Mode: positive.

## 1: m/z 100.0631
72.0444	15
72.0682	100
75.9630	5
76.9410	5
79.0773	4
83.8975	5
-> Neutral losses: CO to 72.0682. No confident formula. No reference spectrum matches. Eluted at 2367 s.

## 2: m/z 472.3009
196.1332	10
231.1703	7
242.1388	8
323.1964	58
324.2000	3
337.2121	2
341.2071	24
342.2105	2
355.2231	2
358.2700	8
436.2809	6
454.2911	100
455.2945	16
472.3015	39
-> Neutral losses: H2O to 454.2911. Ranked ion formulas (unconfirmed): C23H42N3O7+ 0.69. If right, neutral C23H41N3O7, [M+H]+. Under C23H42N3O7+: fragments: 454.2911 C23H40N3O6+, 436.2809 C23H38N3O5+, 358.2700 C18H36N3O4+, 341.2071 C17H29N2O5+, 323.1964 C17H27N2O4+, 242.1388 C12H20NO4+, 231.1703 C11H23N2O3+, 196.1332 C11H18NO2+. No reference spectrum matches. Eluted at 2372 s.

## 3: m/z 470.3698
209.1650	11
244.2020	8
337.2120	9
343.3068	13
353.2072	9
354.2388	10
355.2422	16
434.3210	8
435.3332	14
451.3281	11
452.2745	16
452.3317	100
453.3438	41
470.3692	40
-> Best ion formula, uncertain: C24H48N5O4+. Eluted at 2377 s.

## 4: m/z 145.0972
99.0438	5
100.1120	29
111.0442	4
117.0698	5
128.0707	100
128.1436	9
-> Tentatively Adipamide, NC(=O)CCCCC(N)=O (C6H12N2O2, [M+H]+). (p = 0.65). Eluted at 2381 s.
Ranked candidates for C6H12N2O2 [M+H]+: Adipamide, NC(=O)CCCCC(N)=O, p=0.65 | not listed, p=0.35
Assigned peaks: m/z 99.0438 C5H7O2+ | m/z 128.0707 C6H10NO2+

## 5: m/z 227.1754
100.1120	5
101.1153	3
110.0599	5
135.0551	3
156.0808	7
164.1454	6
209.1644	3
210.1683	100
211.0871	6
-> Best ion formula, uncertain: C12H23N2O2+. The call may need more than this one scan. Much of the strong signal is not assigned to this ion. Eluted at 2382 s.

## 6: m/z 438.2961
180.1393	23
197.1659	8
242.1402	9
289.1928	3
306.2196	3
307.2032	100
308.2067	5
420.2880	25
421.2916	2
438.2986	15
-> Best ion formula, uncertain: C23H40N3O5+. (p = 0.56). Eluted at 2383 s.
Assigned peaks: m/z 180.1393 C11H18NO+ | m/z 197.1659 C11H21N2O+ | m/z 242.1402 C12H20NO4+ | m/z 307.2032 C17H27N2O3+ | m/z 420.2880 C23H38N3O4+ | m/z 438.2986 C23H40N3O5+ precursor

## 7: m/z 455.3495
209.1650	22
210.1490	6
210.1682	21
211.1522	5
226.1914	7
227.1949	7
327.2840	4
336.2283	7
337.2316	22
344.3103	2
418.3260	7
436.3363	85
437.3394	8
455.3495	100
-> Best ion formula, uncertain: C24H45N4O4+. What was isolated is the M+2 isotope of that ion. Eluted at 2391 s.

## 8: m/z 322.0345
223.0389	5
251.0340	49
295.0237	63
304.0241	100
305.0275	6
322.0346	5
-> Neutral losses: H2O to 304.0241, HCN to 295.0237. Ranked ion formulas (unconfirmed): C9H12N3O8S+ 0.24. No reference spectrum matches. Eluted at 2399 s.

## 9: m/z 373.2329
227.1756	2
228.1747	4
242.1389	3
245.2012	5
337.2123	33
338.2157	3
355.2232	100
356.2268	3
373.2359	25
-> Ion C18H33N2O6+, likely [M+H]+ of C18H32N2O6; structure open. (p = 0.99). Eluted at 2400 s.
Ranked candidates for C18H32N2O6 [M+H]+: O=C(O)CCCCC(=O)NCCCCCCNC(=O)CCCCC(=O)O, p=0.23 | O=C(O)CCCCCNC(=O)CCCCCNC(=O)CCCCC(=O)O (in silico), p=0.13 | not listed, p=0.64
Assigned peaks: m/z 228.1747 C16H22N+ | m/z 245.2012 C16H25N2+ | m/z 337.2123 C18H29N2O4+ | m/z 355.2232 C18H31N2O5+ | m/z 373.2359 C18H33N2O6+ precursor

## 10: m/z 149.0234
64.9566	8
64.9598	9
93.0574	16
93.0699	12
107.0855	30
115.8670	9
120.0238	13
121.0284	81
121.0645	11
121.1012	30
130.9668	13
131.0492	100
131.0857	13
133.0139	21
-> Best ion formula, uncertain: C8H5O3+. The call may need more than this one scan. Much of the strong signal is not assigned to this ion. Eluted at 2408 s.

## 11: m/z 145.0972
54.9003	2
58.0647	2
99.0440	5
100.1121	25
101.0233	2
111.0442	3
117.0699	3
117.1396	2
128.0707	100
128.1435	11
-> Tentatively Adipamide, NC(=O)CCCCC(N)=O (C6H12N2O2, [M+H]+). (p = 0.65). Eluted at 2411 s.
Ranked candidates for C6H12N2O2 [M+H]+: Adipamide, NC(=O)CCCCC(N)=O, p=0.65 | not listed, p=0.35
Assigned peaks: m/z 99.0440 C5H7O2+ | m/z 128.0707 C6H10NO2+

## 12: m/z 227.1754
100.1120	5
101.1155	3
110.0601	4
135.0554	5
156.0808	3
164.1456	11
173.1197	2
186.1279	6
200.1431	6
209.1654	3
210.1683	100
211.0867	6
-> Best ion formula, uncertain: C12H23N2O2+. The call may need more than this one scan. Much of the strong signal is not assigned to this ion. Eluted at 2412 s.

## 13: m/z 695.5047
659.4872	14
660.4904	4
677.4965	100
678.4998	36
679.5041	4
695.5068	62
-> Best ion formula, uncertain: C36H67N6O7+. (p = 0.65). Eluted at 2414 s.
Assigned peaks: m/z 659.4872 C36H63N6O5+ | m/z 677.4965 C36H65N6O6+ | m/z 695.5068 C36H67N6O7+ precursor

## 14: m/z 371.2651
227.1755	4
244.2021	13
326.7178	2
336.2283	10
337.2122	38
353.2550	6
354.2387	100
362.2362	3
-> Tentatively N'-[6-[(6-amino-6-oxohexanoyl)amino]hexyl]hexanediamide, NC(=O)CCCCC(=O)NCCCCCCNC(=O)CCCCC(N)=O or a related isomer (C18H34N4O4, [M+H]+). (p = 0.50). Eluted at 2417 s.
Ranked candidates for C18H34N4O4 [M+H]+: N'-[6-[(6-amino-6-oxohexanoyl)amino]hexyl]hexanediamide, NC(=O)CCCCC(=O)NCCCCCCNC(=O)CCCCC(N)=O, p=0.39 | not listed, p=0.61
Assigned peaks: m/z 227.1755 C12H23N2O2+ | m/z 244.2021 C12H26N3O2+ | m/z 336.2283 C18H30N3O3+ | m/z 353.2550 C18H33N4O3+ | m/z 354.2387 C18H32N3O4+

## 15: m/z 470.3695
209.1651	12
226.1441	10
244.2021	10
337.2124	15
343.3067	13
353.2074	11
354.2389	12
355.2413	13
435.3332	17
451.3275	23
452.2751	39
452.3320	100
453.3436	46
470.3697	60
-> Best ion formula, uncertain: C24H48N5O4+. Another ion of the same compound would help confirm this. Eluted at 2418 s.

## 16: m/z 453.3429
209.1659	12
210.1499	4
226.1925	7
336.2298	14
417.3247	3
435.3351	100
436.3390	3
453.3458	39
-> Tentatively O=C1CCCCC(=O)NCCCCCCNC(=O)CCCCC(=O)NCCCCCCN1 (C24H44N4O4, [M+H]+). Class: Lactams. (p = 0.65). Eluted at 2420 s.
Ranked candidates for C24H44N4O4 [M+H]+: O=C1CCCCC(=O)NCCCCCCNC(=O)CCCCC(=O)NCCCCCCN1, p=0.65 | O=C1CCCCCNC(=O)CCCCCNC(=O)CCCCCNC(=O)CCCCCN1, p=0.08 | not listed, p=0.27
Assigned peaks: m/z 209.1659 C12H21N2O+ | m/z 210.1499 C12H20NO2+ | m/z 435.3351 C24H43N4O3+ | m/z 453.3458 C24H45N4O4+ precursor

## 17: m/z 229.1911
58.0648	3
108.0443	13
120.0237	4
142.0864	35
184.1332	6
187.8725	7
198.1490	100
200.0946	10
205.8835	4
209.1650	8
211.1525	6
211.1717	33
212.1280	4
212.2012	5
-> Best ion formula, uncertain: C12H25N2O2+. (p = 0.69). Eluted at 2434 s.
Assigned peaks: m/z 108.0443 C6H6NO+ | m/z 142.0864 C7H12NO2+ | m/z 184.1332 C10H18NO2+ | m/z 198.1490 C11H20NO2+

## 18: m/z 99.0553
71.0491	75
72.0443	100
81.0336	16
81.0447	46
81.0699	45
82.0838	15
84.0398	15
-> Ion C4H7N2O+, likely [M+H]+ of C4H6N2O; structure open. Eluted at 2438 s.

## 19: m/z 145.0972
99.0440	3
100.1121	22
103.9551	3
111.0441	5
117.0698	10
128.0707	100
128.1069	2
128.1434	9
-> Tentatively Adipamide, NC(=O)CCCCC(N)=O (C6H12N2O2, [M+H]+). (p = 0.65). Eluted at 2444 s.
Ranked candidates for C6H12N2O2 [M+H]+: Adipamide, NC(=O)CCCCC(N)=O, p=0.65 | not listed, p=0.35
Assigned peaks: m/z 128.0707 C6H10NO2+

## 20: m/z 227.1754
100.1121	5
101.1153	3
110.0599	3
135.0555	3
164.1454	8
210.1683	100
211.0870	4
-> Composition C12H23N2O2+; not identified further. Another ion of the same compound would help confirm this. Much of the strong signal is not assigned to this ion. Eluted at 2446 s.

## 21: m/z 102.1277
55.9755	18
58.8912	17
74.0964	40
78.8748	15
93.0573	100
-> Ion C6H16N+, likely [M+H]+ of C6H15N; structure open. Much of the strong signal is not assigned to this ion. Eluted at 2454 s.

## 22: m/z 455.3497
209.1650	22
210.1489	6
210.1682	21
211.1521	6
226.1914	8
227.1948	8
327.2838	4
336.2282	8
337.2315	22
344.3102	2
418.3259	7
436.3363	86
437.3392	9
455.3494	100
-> Best ion formula, uncertain: C24H45N4O4+. What was isolated is the M+2 isotope of that ion. Eluted at 2455 s.

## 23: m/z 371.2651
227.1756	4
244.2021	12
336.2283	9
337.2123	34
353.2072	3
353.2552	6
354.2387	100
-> Tentatively N'-[6-[(6-amino-6-oxohexanoyl)amino]hexyl]hexanediamide, NC(=O)CCCCC(=O)NCCCCCCNC(=O)CCCCC(N)=O or a related isomer (C18H34N4O4, [M+H]+). (p = 0.50). Eluted at 2461 s.
Ranked candidates for C18H34N4O4 [M+H]+: N'-[6-[(6-amino-6-oxohexanoyl)amino]hexyl]hexanediamide, NC(=O)CCCCC(=O)NCCCCCCNC(=O)CCCCC(N)=O, p=0.39 | not listed, p=0.61
Assigned peaks: m/z 244.2021 C12H26N3O2+ | m/z 336.2283 C18H30N3O3+ | m/z 353.2552 C18H33N4O3+ | m/z 354.2387 C18H32N3O4+

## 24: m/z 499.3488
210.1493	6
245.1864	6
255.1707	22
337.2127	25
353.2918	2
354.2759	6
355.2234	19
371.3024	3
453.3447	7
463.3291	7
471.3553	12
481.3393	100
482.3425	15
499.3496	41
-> Neutral losses: H2O to 481.3393, CO to 471.3553. Ranked ion formulas (unconfirmed): C25H47N4O6+ 0.63; C23H52N2O7P+ 0.20; C28H48N2NaO4+ 0.13. If right, neutral C25H46N4O6, [M+H]+. Under C25H47N4O6+: main product ions: 481.3393 C25H45N4O5+, 471.3553 C24H47N4O5+, 463.3291 C25H43N4O4+, 453.3447 C24H45N4O4+, 355.2234 C18H31N2O5+, 354.2759 C19H36N3O3+, 337.2127 C18H29N2O4+, 255.1707 C13H23N2O3+, 245.1864 C12H25N2O3+, 210.1493 C12H20NO2+. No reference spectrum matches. Eluted at 2464 s.

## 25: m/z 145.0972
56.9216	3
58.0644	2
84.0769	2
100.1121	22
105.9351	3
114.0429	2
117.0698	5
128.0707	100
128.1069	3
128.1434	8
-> Tentatively Adipamide, NC(=O)CCCCC(N)=O (C6H12N2O2, [M+H]+). (p = 0.65). Eluted at 2479 s.
Ranked candidates for C6H12N2O2 [M+H]+: Adipamide, NC(=O)CCCCC(N)=O, p=0.65 | not listed, p=0.35
Assigned peaks: m/z 128.0707 C6H10NO2+

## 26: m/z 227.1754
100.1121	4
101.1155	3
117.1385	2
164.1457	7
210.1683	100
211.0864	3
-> Best ion formula, uncertain: C12H23N2O2+. The call may need more than this one scan. Much of the strong signal is not assigned to this ion. Eluted at 2481 s.

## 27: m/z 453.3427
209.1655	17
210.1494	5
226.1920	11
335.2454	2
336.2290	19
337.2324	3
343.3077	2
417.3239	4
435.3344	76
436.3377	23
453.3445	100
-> Tentatively O=C1CCCCC(=O)NCCCCCCNC(=O)CCCCC(=O)NCCCCCCN1 (C24H44N4O4, [M+H]+). Class: Lactams. (p = 0.65). Eluted at 2483 s.
Ranked candidates for C24H44N4O4 [M+H]+: O=C1CCCCC(=O)NCCCCCCNC(=O)CCCCC(=O)NCCCCCCN1, p=0.65 | O=C1CCCCCNC(=O)CCCCCNC(=O)CCCCCNC(=O)CCCCCN1, p=0.08 | not listed, p=0.27
Assigned peaks: m/z 209.1655 C12H21N2O+ | m/z 210.1494 C12H20NO2+ | m/z 226.1920 C12H24N3O+ | m/z 336.2290 C18H30N3O3+ | m/z 417.3239 C24H41N4O2+ | m/z 435.3344 C24H43N4O3+ | m/z 453.3445 C24H45N4O4+ precursor

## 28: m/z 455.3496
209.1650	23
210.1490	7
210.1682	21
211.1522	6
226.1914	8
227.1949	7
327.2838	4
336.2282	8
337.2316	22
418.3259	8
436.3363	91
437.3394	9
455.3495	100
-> Best ion formula, uncertain: C24H45N4O4+. What was isolated is the M+2 isotope of that ion. Eluted at 2487 s.

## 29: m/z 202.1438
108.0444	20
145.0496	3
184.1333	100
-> Ion C10H20NO3+, likely [M+H]+ of C10H19NO3; structure open. (p = 0.73). Eluted at 2491 s.
Assigned peaks: m/z 108.0444 C6H6NO+ | m/z 184.1333 C10H18NO2+

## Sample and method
Source given for the study: environmental samples
Instrument: LTQ Orbitrap Velos Pro
Treatment: DBNPA biocide
Setting: Alex Branch stream
Material: stream water
Microcosm type: abiotic
Time: day 0
Health: hydraulic fracturing impacted
Data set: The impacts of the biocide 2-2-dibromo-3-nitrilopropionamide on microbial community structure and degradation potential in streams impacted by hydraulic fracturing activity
Keywords: DBNPA, small molecule, bromine, stream water, fracking, metabolite
